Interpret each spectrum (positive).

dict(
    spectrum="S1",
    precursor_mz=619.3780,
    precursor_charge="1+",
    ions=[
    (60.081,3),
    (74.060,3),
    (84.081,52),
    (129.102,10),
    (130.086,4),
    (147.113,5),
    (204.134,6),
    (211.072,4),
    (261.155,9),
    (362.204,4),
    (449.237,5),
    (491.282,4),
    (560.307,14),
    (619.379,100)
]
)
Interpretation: Low-mass fragments fit 147.113 C6H15N2O2+, 130.086 C6H12NO2+, 129.102 C6H13N2O+, 84.081 C5H10N+, 74.060 C3H8NO+, 60.081 C3H10N+. Formula: undetermined. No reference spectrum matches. RT = 666 s CE 30.

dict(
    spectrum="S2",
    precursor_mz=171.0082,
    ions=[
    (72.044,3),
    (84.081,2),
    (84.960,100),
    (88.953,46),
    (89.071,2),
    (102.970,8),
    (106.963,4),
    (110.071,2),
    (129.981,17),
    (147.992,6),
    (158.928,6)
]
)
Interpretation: Likely inorganic or metal-containing ion. RT = 673 s CE 30.

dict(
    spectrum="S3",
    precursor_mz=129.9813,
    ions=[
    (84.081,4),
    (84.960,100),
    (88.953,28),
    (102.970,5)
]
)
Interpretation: Likely inorganic or metal-containing ion. RT = 674 s CE 30.

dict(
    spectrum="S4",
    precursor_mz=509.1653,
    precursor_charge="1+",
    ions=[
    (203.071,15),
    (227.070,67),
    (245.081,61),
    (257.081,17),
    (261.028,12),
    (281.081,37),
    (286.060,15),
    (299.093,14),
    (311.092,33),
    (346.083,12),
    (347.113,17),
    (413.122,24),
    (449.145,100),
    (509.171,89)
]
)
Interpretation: Precursor loses C2H4O2 to 449.145, C6H10O5 to 347.113. Formula: undetermined. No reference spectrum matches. RT = 682 s CE 30.

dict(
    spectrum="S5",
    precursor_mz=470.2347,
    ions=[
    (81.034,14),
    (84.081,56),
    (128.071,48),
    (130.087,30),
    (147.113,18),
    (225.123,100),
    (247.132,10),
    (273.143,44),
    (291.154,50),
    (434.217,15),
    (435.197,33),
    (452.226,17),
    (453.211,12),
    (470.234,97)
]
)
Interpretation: Precursor loses H2O to 452.226, H2O + NH3 to 435.197. Low-mass fragments fit 147.113 C6H15N2O2+, 130.087 C6H12NO2+, 128.071 C6H10NO2+. Formula: undetermined. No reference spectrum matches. RT = 689 s CE 30.

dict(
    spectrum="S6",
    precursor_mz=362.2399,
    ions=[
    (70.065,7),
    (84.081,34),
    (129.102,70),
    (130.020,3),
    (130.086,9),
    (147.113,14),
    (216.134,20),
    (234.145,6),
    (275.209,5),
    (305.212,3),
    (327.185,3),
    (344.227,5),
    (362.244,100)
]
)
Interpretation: Tentative formulas, best first: C15H32N5O5+ (score 0.88, explains 81%). If right, neutral C15H31N5O5, [M+H]+. Assuming C15H32N5O5+: main product ions: 234.145 C9H20N3O4+, 216.134 C9H18N3O3+, 147.113 C6H15N2O2+, 130.086 C6H12NO2+, 129.102 C6H13N2O+, 84.081 C5H10N+, 70.065 C4H8N+. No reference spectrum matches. RT = 690 s CE 30.

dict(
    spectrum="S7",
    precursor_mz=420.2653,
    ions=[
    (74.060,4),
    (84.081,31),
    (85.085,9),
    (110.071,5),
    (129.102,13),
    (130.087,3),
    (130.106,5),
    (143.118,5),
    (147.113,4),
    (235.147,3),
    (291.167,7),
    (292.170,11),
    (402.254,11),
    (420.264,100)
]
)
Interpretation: Likely formula C17H34N6O6 ([M+H]+, ion C17H35N6O6+). The selected precursor is its M+1 isotope peak. RT = 692 s CE 30.

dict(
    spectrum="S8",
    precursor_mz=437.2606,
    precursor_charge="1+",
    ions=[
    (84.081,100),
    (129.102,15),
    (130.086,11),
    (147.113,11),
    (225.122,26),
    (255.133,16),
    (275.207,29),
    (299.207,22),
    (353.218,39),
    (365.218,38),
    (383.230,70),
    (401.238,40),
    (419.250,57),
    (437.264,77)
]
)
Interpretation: Precursor loses H2O to 419.250, 3 H2O to 383.230, C6H10O5 to 275.207. Tentative formulas, best first: C18H37N4O8+ (score 0.58, explains 61%). If right, neutral C18H36N4O8, [M+H]+. Assuming C18H37N4O8+: fragment formulas: 419.250 C18H35N4O7+, 383.230 C18H31N4O5+, 353.218 C17H29N4O4+, 275.207 C12H27N4O3+, 147.113 C6H15N2O2+, 130.086 C6H12NO2+, 129.102 C6H13N2O+, 84.081 C5H10N+. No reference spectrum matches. RT = 712 s CE 30.

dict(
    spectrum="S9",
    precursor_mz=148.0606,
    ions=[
    (55.995,13),
    (84.045,100,"C4H6NO+ loss of CH2O2 + H2O"),
    (89.316,13),
    (89.545,12),
    (91.456,13),
    (94.525,12),
    (102.055,30,"C4H8NO2+ loss of CH2O2"),
    (103.845,12)
]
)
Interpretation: Likely formula C5H9NO4 ([M+H]+, ion C5H10NO4+). RT = 720 s CE 30.
Chance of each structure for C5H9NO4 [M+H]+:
- 0.24 glutamic acid, NC(CCC(=O)O)C(=O)O
- 0.08 3-(Carboxymethylamino)propanoic acid, O=C(O)CCNCC(=O)O
- 0.04 4-Hydroxyglutamate semialdehyde, NC(CC(O)C=O)C(=O)O
- 0.64 not listed

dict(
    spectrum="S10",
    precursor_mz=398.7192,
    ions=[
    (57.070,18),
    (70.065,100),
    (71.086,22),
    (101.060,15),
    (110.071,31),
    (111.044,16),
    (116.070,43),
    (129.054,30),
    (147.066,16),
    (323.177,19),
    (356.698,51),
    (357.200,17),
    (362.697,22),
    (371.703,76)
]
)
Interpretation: Low-mass fragments fit 147.066 C6H11O4+, 116.070 C5H10NO2+, 111.044 C6H7O2+, 110.071 C5H8N3+, 101.060 C5H9O2+, 71.086 C5H11+, 70.065 C4H8N+, 57.070 C4H9+. Formula: undetermined. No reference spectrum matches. RT = 740 s CE 30.

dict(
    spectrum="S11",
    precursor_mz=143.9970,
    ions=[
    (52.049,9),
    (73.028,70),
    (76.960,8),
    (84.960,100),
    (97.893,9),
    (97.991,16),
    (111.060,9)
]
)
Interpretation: Precursor loses CH2O2 to 97.991. Formula: undetermined. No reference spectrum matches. RT = 765 s CE 30.

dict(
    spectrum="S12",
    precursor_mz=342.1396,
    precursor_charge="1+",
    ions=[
    (61.311,19),
    (70.854,18),
    (85.029,94,"C4H5O2+"),
    (121.404,16),
    (127.039,62,"C6H7O3+"),
    (145.049,100,"C6H9O4+")
]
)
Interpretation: Likely formula C12H20O10 ([M+NH4]+, ion C12H24NO10+). RT = 765 s CE 30.
Chance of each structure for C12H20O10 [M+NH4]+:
- 0.11 bis-fructose 2',1:2,1'-dianhydride, OCC1OC2(COC3(CO2)OC(CO)C(O)C3O)C(O)C1O
- 0.10 OCC1OC(O)C(O)C(O)C1OC1OC2COC(C2O)C1O
- 0.10 OCC1OC2OCC3(OCC(O)C(O)C3O)OC2C(O)C1O
- 0.10 OCC1OC2OC3C(OC(CO)C(O)C3O)OC2C(O)C1O
- 0.09 OCC1OC2OCC3(OC(CO)C(O)C3O)OC2C(O)C1O
- 0.50 not listed

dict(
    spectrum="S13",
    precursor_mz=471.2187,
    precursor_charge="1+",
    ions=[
    (84.081,24,"C5H10N+"),
    (128.071,14,"C6H10NO2+"),
    (164.107,14,"C10H14NO+"),
    (194.118,9,"C11H16NO2+"),
    (212.128,23,"C11H18NO3+"),
    (225.124,17,"C11H17N2O3+"),
    (228.124,9,"C11H18NO4+"),
    (230.139,19,"C11H20NO4+"),
    (246.133,16,"C11H20NO5+"),
    (309.166,10,"C12H25N2O7+"),
    (417.188,17,"C18H29N2O9+ loss of 3 H2O"),
    (435.197,37,"C18H31N2O10+ loss of 2 H2O"),
    (453.209,46,"C18H33N2O11+ loss of H2O"),
    (471.219,100,"C18H35N2O12+ (precursor)")
]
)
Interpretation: Tentatively O=C(O)C(CCCCNCC(=O)C(O)C(O)C(O)CO)NCC(=O)C(O)C(O)C(O)CO or a related isomer (C18H34N2O12, [M+H]+). RT = 778 s CE 30.
Chance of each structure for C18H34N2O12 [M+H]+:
- 0.19 O=C(O)C(CCCCNCC(=O)C(O)C(O)C(O)CO)NCC(=O)C(O)C(O)C(O)CO
- 0.12 NC(CCCCNCC1(O)OCC(O)C(OC2OC(CO)C(O)C(O)C2O)C1O)C(=O)O
- 0.08 NC(CCCCNCC(=O)C(O)C(OC1OC(CO)C(O)C(O)C1O)C(O)CO)C(=O)O
- 0.61 not listed

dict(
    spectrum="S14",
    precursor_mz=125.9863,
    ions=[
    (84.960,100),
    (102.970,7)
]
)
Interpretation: Reads as calcium adduct ion (CaC3H4NO2+). RT = 786 s CE 30.

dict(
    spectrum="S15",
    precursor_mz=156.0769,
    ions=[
    (83.061,3),
    (95.061,5,"C5H7N2+ loss of CH3NO2"),
    (110.071,100,"C5H8N3+ histidine immonium"),
    (138.055,3),
    (156.078,19,"C6H10N3O2+ (precursor)")
]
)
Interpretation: [M+H]+ of C6H9N3O2, probably histidine, NC(Cc1c[nH]cn1)C(=O)O. Class: Carboxylic acids and derivatives. RT = 790 s CE 30.
Chance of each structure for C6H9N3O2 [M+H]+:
- 0.90 histidine, NC(Cc1c[nH]cn1)C(=O)O
- 0.10 not listed

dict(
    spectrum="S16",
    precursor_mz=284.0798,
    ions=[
    (85.029,31,"C4H5O2+"),
    (100.022,67,"C4H6NS+"),
    (110.071,55),
    (122.027,100,"C3H8NO2S+"),
    (146.027,67,"C5H8NO2S+"),
    (150.917,18),
    (156.076,24),
    (158.026,17),
    (164.038,30,"C5H10NO3S+"),
    (181.933,18),
    (191.833,24),
    (239.149,21),
    (248.058,41,"C9H14NO5S+ loss of 2 H2O"),
    (284.080,60,"C9H18NO7S+ (precursor)")
]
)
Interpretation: Likely formula C9H17NO7S ([M+H]+, ion C9H18NO7S+). RT = 822 s CE 30.
Chance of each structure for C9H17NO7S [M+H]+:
- 0.35 O=C(O)C(CS)NC1OC(CO)C(O)C(O)C1O
- 0.17 O=C(O)C1CSC(C(O)C(O)C(O)C(O)CO)N1
- 0.03 S-glucosyl-cysteine, NC(CSC1OC(CO)C(O)C(O)C1O)C(=O)O
- 0.03 O=CC(NC(CS)C(=O)O)C(O)C(O)C(O)CO
- 0.42 not listed

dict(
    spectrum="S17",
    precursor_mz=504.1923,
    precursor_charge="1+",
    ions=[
    (81.367,17),
    (85.029,100,"C4H5O2+"),
    (95.415,18),
    (103.166,21),
    (127.039,75,"C6H7O3+"),
    (135.283,19),
    (138.621,17),
    (139.250,19),
    (145.050,60,"C6H9O4+")
]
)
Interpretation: Likely formula C18H30O15 ([M+NH4]+, ion C18H34NO15+). RT = 837 s CE 30.

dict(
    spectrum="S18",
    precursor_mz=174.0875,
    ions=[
    (58.521,4),
    (66.513,4),
    (69.119,4),
    (70.065,20,"C4H8N+"),
    (70.615,4),
    (114.055,100,"C5H8NO2+ loss of CH4N2O"),
    (174.088,10,"C6H12N3O3+ (precursor)")
]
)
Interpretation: The ion is C6H12N3O3+. RT = 844 s CE 30.
Chance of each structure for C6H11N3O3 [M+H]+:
- 0.41 2-oxoarginine, N=C(N)NCCCC(=O)C(=O)O
- 0.59 not listed

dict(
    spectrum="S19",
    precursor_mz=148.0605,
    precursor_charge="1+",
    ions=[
    (69.590,17),
    (79.479,16),
    (84.045,100,"C4H6NO+ loss of CH2O2 + H2O"),
    (84.318,15),
    (102.055,24,"C4H8NO2+ loss of CH2O2"),
    (112.815,18),
    (121.592,17),
    (130.050,21,"C5H8NO3+ loss of H2O")
]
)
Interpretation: Likely glutamic acid, NC(CCC(=O)O)C(=O)O or a close isomer (C5H9NO4, [M+H]+). Class: Carboxylic acids and derivatives. RT = 855 s CE 30.
Chance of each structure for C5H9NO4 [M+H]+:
- 0.37 glutamic acid, NC(CCC(=O)O)C(=O)O
- 0.63 not listed

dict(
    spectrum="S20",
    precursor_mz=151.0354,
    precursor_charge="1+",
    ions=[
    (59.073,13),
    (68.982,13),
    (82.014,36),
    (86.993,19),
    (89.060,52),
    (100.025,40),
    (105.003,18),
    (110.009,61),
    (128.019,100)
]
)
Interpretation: Reads as magnesium adduct ion (MgC5H7N2O2+). The spectrum may be mixed. RT = 858 s CE 30.

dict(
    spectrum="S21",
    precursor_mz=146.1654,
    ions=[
    (53.463,7),
    (62.136,8),
    (67.628,9),
    (72.081,100,"C4H10N+ loss of C3H10N2"),
    (112.112,25),
    (123.965,25)
]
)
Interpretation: [M+H]+ of C7H19N3, probably spermidine, NCCCCNCCCN. Class: Organonitrogen compounds. RT = 891 s CE 30.
Chance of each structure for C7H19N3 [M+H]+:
- 0.82 spermidine, NCCCCNCCCN
- 0.18 not listed

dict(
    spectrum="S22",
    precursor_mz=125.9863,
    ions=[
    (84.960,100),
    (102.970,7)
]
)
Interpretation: Reads as calcium adduct ion (CaC3H4NO2+). RT = 1007 s CE 30.

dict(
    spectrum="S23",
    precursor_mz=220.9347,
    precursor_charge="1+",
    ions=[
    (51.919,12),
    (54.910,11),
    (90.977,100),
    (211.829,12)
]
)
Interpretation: Likely inorganic or metal-containing ion. RT = 1142 s CE 30.

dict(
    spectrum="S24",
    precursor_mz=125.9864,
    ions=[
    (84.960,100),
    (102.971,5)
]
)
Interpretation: Reads as calcium adduct ion (CaC3H4NO2+). RT = 1244 s CE 30.

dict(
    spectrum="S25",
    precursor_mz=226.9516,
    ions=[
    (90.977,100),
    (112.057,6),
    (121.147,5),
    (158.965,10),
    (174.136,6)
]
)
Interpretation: Likely inorganic or metal-containing ion. RT = 1272 s CE 30.

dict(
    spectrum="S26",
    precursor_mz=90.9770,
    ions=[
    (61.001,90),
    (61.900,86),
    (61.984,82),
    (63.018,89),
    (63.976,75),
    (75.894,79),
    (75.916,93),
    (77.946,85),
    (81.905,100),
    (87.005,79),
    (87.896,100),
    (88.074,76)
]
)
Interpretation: Likely inorganic or metal-containing ion. RT = 1332 s CE 30.

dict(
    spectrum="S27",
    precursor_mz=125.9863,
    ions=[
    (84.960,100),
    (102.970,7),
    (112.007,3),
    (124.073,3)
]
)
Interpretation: Likely inorganic or metal-containing ion. RT = 1403 s CE 30.

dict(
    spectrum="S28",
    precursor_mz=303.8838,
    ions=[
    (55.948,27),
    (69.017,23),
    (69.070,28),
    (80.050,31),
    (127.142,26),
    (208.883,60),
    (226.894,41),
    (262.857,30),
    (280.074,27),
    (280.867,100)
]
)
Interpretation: Low-mass fragments fit 80.050 C5H6N+, 69.070 C5H9+. Formula: undetermined. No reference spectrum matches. The spectrum may be mixed. RT = 1478 s CE 30.

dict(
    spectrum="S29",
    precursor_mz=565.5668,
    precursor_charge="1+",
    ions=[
    (281.297,31),
    (282.279,100,"C18H36NO+"),
    (299.306,32,"C18H39N2O+"),
    (309.326,32,"C20H41N2+"),
    (310.311,92,"C20H40NO+"),
    (327.338,33,"C20H43N2O+"),
    (532.943,8),
    (565.566,46,"C36H73N2O2+ (precursor)")
]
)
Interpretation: Likely N-[2-(hexadecanoylamino)ethyl]octadecanamide, CCCCCCCCCCCCCCCCCC(=O)NCCNC(=O)CCCCCCCCCCCCCCC or a close isomer (C36H72N2O2, [M+H]+). Class: Fatty Acyls. RT = 1753 s CE 30.
Chance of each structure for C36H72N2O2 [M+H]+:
- 0.73 N-[2-(hexadecanoylamino)ethyl]octadecanamide, CCCCCCCCCCCCCCCCCC(=O)NCCNC(=O)CCCCCCCCCCCCCCC
- 0.27 not listed

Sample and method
Mass spectrometer: Thermo Q Exactive HF hybrid Orbitrap
Sample metadata: run type: pooled QC; material: Feces; chromatography: HILIC; XBridge BEH Amide (100 x 2.1mm,2.5um)
Dataset: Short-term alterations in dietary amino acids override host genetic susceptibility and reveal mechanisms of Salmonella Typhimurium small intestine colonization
